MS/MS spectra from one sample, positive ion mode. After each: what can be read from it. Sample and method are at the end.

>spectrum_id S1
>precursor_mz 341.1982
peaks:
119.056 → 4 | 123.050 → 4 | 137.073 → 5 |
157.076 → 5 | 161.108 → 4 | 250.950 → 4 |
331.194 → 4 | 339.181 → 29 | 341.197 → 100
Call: Formula candidates: C19H25N4O2+ (score 0.17, explains 49%). Small ions: 161.108 C10H13N2+, 157.076 C10H9N2+. Retention time: 0.0 min.

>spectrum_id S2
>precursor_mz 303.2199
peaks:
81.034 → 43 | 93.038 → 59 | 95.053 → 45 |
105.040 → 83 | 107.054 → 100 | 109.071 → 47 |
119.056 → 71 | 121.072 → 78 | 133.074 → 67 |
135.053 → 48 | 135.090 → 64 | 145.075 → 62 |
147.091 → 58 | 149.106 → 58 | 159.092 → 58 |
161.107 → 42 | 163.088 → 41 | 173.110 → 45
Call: Unassigned. Retention time: 0.0 min.

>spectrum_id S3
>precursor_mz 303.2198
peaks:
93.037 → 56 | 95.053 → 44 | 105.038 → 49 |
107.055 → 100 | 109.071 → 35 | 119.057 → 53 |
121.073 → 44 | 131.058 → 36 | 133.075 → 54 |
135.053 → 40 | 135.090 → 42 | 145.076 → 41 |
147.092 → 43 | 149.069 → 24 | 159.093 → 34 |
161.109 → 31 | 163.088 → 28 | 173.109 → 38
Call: Unassigned. Retention time: 0.1 min.

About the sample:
Source: Sarcophyton glaucum
Acquired on: maXis
Preparation in this study: Dried coral extracted with dichloromethane-methanol (1:1); reverse-phase C18 LC, ESI positive mode on a Bruker maXis QTOF.
Study design: Extracts of soft corals collected around an island in Indonesia were profiled by LC-MS/MS for molecular networking of diterpenoids such as cembranes. Samples are individual coral colonies plus reference samples, with no experimental intervention.
Sample metadata: setting: marine, 5-30 m depth; extract: dichloromethane-methanol (1:1); material: soft coral, dried; method: C18 reverse phase, ESI positive, maXis
Project: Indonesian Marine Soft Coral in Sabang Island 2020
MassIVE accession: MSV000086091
